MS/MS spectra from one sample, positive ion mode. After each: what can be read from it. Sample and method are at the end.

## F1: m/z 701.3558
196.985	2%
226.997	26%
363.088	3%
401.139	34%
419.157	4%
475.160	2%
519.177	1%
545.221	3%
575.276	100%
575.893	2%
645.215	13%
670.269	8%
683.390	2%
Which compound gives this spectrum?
Tentative composition C35H59O10P2+. A better scan would help confirm this. Much of the strong signal is not assigned to this ion. Eluted at 8.9 min.

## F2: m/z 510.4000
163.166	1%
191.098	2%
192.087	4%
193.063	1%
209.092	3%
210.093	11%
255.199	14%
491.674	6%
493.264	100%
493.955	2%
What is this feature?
The ion is C26H56NO8+. A better scan would help confirm this. Much of the strong signal is not assigned to this ion. Eluted at 7.8 min.

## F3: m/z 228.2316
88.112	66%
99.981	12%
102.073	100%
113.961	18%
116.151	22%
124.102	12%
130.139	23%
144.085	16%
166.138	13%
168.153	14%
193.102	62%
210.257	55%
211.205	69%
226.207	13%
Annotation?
Tentative composition C14H30NO+. A better scan would help confirm this. Much of the strong signal is not assigned to this ion. Eluted at 9.0 min.

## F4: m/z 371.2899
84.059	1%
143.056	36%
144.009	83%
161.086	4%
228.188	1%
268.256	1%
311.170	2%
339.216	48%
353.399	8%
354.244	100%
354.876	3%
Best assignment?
The ion is C20H39N2O4+. A better scan would help confirm this. Much of the strong signal is not assigned to this ion. Eluted at 6.9 min.

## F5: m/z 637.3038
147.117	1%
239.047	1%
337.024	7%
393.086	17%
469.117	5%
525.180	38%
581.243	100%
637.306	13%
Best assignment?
Tentative composition C33H51O8P2+. Another ion of the same compound would help confirm this. Eluted at 8.0 min.
Peak assignments: 393.086 C15H23O8P2+ | 469.117 C21H27O8P2+ | 525.180 C25H35O8P2+ | 581.243 C29H43O8P2+ (loss of C4H8) | 637.306 precursor

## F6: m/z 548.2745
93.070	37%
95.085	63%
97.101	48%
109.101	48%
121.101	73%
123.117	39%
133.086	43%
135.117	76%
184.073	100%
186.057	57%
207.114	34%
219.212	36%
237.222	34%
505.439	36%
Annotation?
Fragments with one fitting formula: 123.117 C9H15+, 109.101 C8H13+, 97.101 C7H13+. Formula: undetermined. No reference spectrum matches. Eluted at 7.1 min.

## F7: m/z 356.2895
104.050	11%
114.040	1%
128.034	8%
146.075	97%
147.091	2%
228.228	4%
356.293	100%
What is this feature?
The ion is C19H38N3O3+. A better scan would help confirm this. Eluted at 8.2 min.

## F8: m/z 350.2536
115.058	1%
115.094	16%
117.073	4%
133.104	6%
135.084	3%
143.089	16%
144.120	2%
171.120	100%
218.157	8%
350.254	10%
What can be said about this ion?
Formula candidates: C21H36NOS+, score 0.27. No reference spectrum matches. Eluted at 6.9 min.

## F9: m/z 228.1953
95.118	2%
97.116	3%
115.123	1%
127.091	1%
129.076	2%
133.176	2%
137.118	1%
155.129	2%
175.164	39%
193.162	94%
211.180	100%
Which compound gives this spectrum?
Tentative composition C13H26NO2+. Much of the strong signal is not assigned to this ion. Eluted at 9.8 min.

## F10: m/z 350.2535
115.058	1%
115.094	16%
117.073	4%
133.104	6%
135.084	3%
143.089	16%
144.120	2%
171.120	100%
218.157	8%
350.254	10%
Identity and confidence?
Formula candidates: C21H36NOS+, score 0.32. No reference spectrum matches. Eluted at 7.5 min.

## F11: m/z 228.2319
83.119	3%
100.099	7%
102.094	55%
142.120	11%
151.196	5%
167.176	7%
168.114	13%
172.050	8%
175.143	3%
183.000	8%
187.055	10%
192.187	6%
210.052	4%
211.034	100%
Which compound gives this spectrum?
Tentative composition C14H30NO+. A better scan would help confirm this. Much of the strong signal is not assigned to this ion. Eluted at 9.5 min.

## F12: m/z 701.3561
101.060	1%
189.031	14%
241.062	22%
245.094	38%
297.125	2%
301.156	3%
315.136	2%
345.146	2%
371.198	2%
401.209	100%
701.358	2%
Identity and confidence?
Tentative composition C35H59O10P2+. Eluted at 8.6 min.
Peak assignments: 189.031 C7H10O4P+ | 241.062 C11H14O4P+ | 245.094 C11H18O4P+ | 401.209 C20H34O6P+ | 701.358 precursor

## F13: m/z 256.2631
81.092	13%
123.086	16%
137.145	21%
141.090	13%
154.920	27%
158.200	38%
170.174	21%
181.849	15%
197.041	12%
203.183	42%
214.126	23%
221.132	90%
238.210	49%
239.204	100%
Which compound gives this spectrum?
Tentative composition C16H34NO+. A better scan would help confirm this. Eluted at 9.7 min.

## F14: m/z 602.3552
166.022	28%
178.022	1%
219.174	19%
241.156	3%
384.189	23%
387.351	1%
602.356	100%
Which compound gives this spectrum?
[M+Na]+ of C34H49N3O5, probably Cn1c(=O)n(Cc2cc(C(C)(C)C)c(O)c(C(C)(C)C)c2)c(=O)n(Cc2cc(C(C)(C)C)c(O)c(C(C)(C)C)c2)c1=O. Eluted at 9.3 min.
Ranked candidates for C34H49N3O5 [M+Na]+: Cn1c(=O)n(Cc2cc(C(C)(C)C)c(O)c(C(C)(C)C)c2)c(=O)n(Cc2cc(C(C)(C)C)c(O)c(C(C)(C)C)c2)c1=O 0.77 | other 0.23
Peak assignments: 166.022 C4H5N3NaO3+ | 602.356 precursor

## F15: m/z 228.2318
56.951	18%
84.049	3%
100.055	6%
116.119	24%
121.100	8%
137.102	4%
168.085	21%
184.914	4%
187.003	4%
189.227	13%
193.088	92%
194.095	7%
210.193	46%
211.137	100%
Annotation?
The ion is C14H30NO+. A better scan would help confirm this. Much of the strong signal is not assigned to this ion. Eluted at 9.2 min.

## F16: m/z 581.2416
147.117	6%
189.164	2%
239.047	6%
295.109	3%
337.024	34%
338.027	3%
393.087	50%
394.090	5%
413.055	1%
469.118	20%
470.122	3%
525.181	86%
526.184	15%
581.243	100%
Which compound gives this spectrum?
Neutral losses: C4H8 to 525.181. Fragments with one fitting formula: 147.117 C11H15+. Formula: undetermined. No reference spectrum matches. Eluted at 7.9 min.

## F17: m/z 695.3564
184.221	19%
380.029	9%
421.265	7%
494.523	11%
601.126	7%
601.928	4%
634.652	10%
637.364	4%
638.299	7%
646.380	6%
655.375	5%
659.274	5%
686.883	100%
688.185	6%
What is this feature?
Tentative composition C35H57N2O8P2+. Another ion of the same compound would help confirm this. Much of the strong signal is not assigned to this ion. Eluted at 8.0 min.

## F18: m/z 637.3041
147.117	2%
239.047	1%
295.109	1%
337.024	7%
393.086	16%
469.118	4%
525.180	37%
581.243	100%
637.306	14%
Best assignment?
Tentative composition C33H51O8P2+. Another ion of the same compound would help confirm this. Eluted at 8.1 min.
Peak assignments: 393.086 C15H23O8P2+ | 469.118 C21H27O8P2+ | 525.180 C25H35O8P2+ | 581.243 C29H43O8P2+ (loss of C4H8) | 637.306 precursor

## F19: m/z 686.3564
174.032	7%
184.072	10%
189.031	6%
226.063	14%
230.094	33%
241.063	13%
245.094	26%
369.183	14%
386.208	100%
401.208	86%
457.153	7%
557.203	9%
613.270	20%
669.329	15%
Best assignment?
Neutral losses: NH3 to 669.329. Formula candidates: C43H48N3O5+, score 0.12. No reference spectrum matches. Eluted at 8.1 min.

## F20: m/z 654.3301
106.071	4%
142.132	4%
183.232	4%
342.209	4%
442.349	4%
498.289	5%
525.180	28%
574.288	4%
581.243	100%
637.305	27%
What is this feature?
Tentative composition C33H54NO8P2+. Eluted at 8.0 min.
Ranked candidates for C33H50O8P2 [M+NH4]+: CC(C)(C)c1ccc(OP2(=O)OCC3(CO2)COP(=O)(Oc2ccc(C(C)(C)C)cc2C(C)(C)C)OC3)c(C(C)(C)C)c1 0.33 | other 0.67
Peak assignments: 525.180 C25H35O8P2+ | 581.243 C29H43O8P2+ (loss of C4H11N) | 637.305 C33H51O8P2+ (loss of NH3)

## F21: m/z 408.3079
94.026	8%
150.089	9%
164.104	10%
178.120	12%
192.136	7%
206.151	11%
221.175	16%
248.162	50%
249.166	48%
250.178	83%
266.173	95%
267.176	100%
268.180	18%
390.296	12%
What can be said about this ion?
Tentative composition C22H43NNaO4+. Another ion of the same compound would help confirm this. Eluted at 9.8 min.
Peak assignments: 94.026 C3H5NNaO+ | 150.089 C7H13NNaO+ | 164.104 C8H15NNaO+ | 178.120 C9H17NNaO+ | 192.136 C10H19NNaO+ | 206.151 C11H21NNaO+ | 221.175 C11H25O4+ | 248.162 C13H23NNaO2+ | 250.178 C13H25NNaO2+ | 266.173 C13H25NNaO3+ | 390.296 C22H41NNaO3+ (loss of H2O)

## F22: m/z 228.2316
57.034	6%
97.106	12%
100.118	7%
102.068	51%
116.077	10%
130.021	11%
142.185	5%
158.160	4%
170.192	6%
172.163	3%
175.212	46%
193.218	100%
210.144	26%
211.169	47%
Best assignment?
Tentative composition C14H30NO+. A better scan would help confirm this. Much of the strong signal is not assigned to this ion. Eluted at 8.5 min.

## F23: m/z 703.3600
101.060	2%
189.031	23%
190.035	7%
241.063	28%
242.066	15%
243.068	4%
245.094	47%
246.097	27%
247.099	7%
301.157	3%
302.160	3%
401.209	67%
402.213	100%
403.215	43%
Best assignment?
Tentative composition C35H59O10P2+. The selected precursor is its M+2 isotope peak. Eluted at 8.4 min.

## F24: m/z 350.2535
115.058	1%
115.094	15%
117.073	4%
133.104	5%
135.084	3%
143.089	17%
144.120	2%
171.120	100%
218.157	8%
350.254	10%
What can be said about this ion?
Formula candidates: C21H36NOS+, score 0.37. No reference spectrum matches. Eluted at 7.1 min.

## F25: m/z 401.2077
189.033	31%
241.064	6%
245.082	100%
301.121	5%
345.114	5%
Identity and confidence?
Formula: undetermined. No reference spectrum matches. Eluted at 8.5 min.

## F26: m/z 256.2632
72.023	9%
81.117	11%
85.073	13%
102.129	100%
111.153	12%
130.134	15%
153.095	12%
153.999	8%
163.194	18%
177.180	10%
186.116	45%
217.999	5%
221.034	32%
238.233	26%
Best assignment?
Fragments with one fitting formula: 102.129 C6H16N+. Formula: undetermined. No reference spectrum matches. Eluted at 9.4 min.

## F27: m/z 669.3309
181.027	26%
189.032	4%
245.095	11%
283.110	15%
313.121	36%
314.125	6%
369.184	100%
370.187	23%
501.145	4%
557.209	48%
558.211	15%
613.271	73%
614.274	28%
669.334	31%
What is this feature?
Neutral losses: C4H8 to 613.271. Formula candidates: C41H46N2NaO5+, score 0.24. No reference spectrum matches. Eluted at 8.7 min.

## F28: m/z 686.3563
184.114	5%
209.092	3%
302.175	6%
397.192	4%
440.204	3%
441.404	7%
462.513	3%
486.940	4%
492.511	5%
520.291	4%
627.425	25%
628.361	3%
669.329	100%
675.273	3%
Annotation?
Tentative composition C38H48N5O7+. Eluted at 8.8 min.
Peak assignments: 302.175 C18H24NO3+ | 397.192 C26H25N2O2+ | 520.291 C29H38N5O4+ | 669.329 C38H45N4O7+ (loss of NH3)

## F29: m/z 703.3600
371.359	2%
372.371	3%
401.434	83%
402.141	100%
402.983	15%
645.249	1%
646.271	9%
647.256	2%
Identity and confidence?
Tentative composition C35H59O10P2+. The selected precursor is its M+2 isotope peak. Eluted at 8.5 min.

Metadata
Instrument: LTQ Velos ETD
Preparation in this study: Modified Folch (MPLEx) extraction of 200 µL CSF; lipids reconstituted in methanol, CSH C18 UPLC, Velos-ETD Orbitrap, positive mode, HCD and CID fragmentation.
Run type: pooled QC
Method: lipidomics LC-MS/MS positive mode
Study: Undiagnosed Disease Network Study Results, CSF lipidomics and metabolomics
